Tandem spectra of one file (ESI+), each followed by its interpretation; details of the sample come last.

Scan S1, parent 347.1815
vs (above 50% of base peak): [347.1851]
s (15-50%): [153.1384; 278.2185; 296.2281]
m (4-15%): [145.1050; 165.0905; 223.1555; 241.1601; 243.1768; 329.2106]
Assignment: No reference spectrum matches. No confident formula. Low-mass fragments fit 153.1384 C9H17N2+. RT 30 s.

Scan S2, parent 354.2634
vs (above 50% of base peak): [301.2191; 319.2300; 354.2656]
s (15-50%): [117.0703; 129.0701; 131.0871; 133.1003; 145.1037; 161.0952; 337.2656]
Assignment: Ion formula C20H36NO4+; adduct and structure open. This scan alone may not settle the call. RT 38 s.

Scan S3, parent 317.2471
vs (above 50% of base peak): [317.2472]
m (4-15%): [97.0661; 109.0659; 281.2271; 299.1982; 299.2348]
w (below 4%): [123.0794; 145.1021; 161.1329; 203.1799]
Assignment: Tentatively 20-hydroxypregn-4-en-3-one, CC(O)C1CCC2C3CCC4=CC(=O)CCC4(C)C3CCC12C or a related isomer (C21H32O2, [M+H]+). RT 45 s.
Fragment ions: 97.0661 C6H9O+; 109.0659 C7H9O+; 123.0794 C8H11O+ (loss of C13H22O); 145.1021 C11H13+ (loss of C10H20O2); 161.1329 C12H17+ (loss of C9H16O2); 203.1799 C15H23+ (loss of C6H10O2); 281.2271 C21H29+ (loss of 2 H2O); 317.2472 precursor
Ranked candidates for C21H32O2 [M+H]+: 20-hydroxypregn-4-en-3-one, CC(O)C1CCC2C3CCC4=CC(=O)CCC4(C)C3CCC12C 41%; Calusterone, CC1CC2=CC(=O)CCC2(C)C2CCC3(C)C(CCC3(C)O)C12 14%; CCCC12CCC3C(CCC4=CC(=O)CCC43C)C1CCC2O 5%; Ethyltestosterone, CCC1(O)CCC2C3CCC4=CC(=O)CCC4(C)C3CCC21C 5%; CCC1CC(O)C2(C)CCC3C(CCC4=CC(=O)CCC43C)C12 4%; something else 31%

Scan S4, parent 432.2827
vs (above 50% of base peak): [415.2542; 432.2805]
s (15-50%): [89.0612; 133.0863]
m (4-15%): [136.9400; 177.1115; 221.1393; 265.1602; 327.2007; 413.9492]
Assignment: Likely Nonaethylene glycol, OCCOCCOCCOCCOCCOCCOCCOCCOCCO (C18H38O10, [M+NH4]+). RT 27 s.
Fragment ions: 133.0863 C6H13O3+ (piece *CCOCCOCCO); 177.1115 C8H17O4+ (piece *CCOCCOCCOCCO); 221.1393 C10H21O5+ (piece *CCOCCOCCOCCOCCO); 327.2007 C14H31O8+ (piece *OCCOCCOCCOCCOCCOCCOCCO); 415.2542 C18H39O10+ (loss of NH3); 432.2805 precursor
Ranked candidates for C18H38O10 [M+NH4]+: Nonaethylene glycol, OCCOCCOCCOCCOCCOCCOCCOCCOCCO 84%; something else 16%

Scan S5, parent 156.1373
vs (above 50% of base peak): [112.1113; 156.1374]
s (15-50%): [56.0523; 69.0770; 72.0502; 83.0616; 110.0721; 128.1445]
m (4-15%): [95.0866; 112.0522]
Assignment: Ion formula C9H18NO+; adduct and structure open. This scan alone may not settle the call. RT 29 s.

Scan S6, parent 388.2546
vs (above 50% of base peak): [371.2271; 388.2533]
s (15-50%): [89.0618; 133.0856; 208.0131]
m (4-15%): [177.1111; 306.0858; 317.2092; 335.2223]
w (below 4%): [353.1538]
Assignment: Ion formula probably C16H38NO9+. This spectrum alone may not be enough to confirm it. RT 27 s.
Fragment ions: 133.0856 C6H13O3+; 177.1111 C8H17O4+; 371.2271 C16H35O9+ (loss of NH3); 388.2533 precursor
Ranked candidates for C16H34O9 [M+NH4]+: Octaethylene glycol, OCCOCCOCCOCCOCCOCCOCCOCCO 29%; something else 71%

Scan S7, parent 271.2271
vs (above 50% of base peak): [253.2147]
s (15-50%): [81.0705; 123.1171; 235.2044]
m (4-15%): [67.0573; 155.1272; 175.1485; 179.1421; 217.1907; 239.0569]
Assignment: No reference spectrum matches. Candidate ion formulas, none certain: C16H31O3+, score 0.95. Assuming C16H31O3+: main product ions: 253.2147 C16H29O2+, 235.2044 C16H27O+, 175.1485 C13H19+, 123.1171 C9H15+, 81.0705 C6H9+. RT 45 s.

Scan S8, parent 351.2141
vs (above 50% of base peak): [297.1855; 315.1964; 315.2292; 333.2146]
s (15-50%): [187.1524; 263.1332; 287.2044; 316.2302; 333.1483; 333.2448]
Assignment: Ion formula probably C20H31O5+. This scan alone may not settle the call. RT 30 s.

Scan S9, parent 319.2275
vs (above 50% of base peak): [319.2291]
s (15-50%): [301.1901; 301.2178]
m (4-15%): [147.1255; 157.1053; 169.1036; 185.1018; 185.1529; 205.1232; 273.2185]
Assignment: Ion formula C20H31O3+; adduct and structure open. RT 37 s.

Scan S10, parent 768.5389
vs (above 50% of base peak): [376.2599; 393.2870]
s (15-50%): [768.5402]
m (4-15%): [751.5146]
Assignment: [2M+NH4]+ of C21H33N3O3; best candidate, uncertain: CC(C)(C)C(=O)Nc1cc(NC(=O)C(C)(C)C)cc(NC(=O)C(C)(C)C)c1. This ion alone may not settle the call. RT 36 s.
Fragment ions: 376.2599 C21H34N3O3+; 393.2870 C21H37N4O3+; 751.5146 C42H67N6O6+ (loss of NH3); 768.5402 precursor

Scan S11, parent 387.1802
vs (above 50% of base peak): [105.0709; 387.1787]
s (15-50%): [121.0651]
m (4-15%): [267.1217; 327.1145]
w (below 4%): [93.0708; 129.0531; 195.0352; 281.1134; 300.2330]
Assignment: [M+H]+ of C22H26O6; best candidate, uncertain: Cc1ccc(C2OC3COC(c4ccc(C)cc4)OC3C(C(O)CO)O2)cc1. This scan alone may not settle the call. RT 32 s.
Fragment ions: 105.0709 C8H9+; 121.0651 C8H9O+; 267.1217 C14H19O5+ (loss of C8H8O); 387.1787 precursor
Ranked candidates for C22H26O6 [M+H]+: Cc1ccc(C2OC3COC(c4ccc(C)cc4)OC3C(C(O)CO)O2)cc1 56%; Cc1ccc(COC2OC3COC(c4ccc(C)cc4)OC3C(O)C2O)cc1 4%; something else 40%

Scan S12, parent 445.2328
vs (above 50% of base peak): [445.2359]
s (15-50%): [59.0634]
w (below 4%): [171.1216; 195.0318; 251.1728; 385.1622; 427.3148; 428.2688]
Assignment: Ion formula C24H33N2O6+; adduct and structure open. This ion alone may not settle the call. RT 33 s.

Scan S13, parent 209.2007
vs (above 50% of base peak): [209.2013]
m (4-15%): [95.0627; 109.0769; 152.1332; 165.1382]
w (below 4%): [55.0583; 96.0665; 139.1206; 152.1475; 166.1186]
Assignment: Ion formula probably C13H25N2+. This scan alone may not settle the call. RT 44 s.

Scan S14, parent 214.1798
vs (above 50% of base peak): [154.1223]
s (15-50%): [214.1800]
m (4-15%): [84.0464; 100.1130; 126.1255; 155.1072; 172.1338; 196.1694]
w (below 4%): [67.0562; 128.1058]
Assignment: Likely formula C12H23NO2 ([M+H]+, ion C12H24NO2+). RT 34 s.
Fragment ions: 100.1130 C6H14N+ (loss of C6H10O2); 154.1223 C9H16NO+ (loss of C3H8O); 155.1072 C9H15O2+ (loss of C3H9N); 172.1338 C9H18NO2+ (loss of C3H6); 196.1694 C12H22NO+ (loss of H2O); 214.1800 precursor

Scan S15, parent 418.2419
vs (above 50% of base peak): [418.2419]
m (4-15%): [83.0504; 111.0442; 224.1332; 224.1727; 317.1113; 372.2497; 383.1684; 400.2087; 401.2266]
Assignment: Ion formula probably C20H36NO8+. This spectrum alone may not be enough to confirm it. RT 30 s.

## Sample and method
Sample origin: Rattus norvegicus
Material: mammary gland fat pad
Method: QTOF positive mode
Project: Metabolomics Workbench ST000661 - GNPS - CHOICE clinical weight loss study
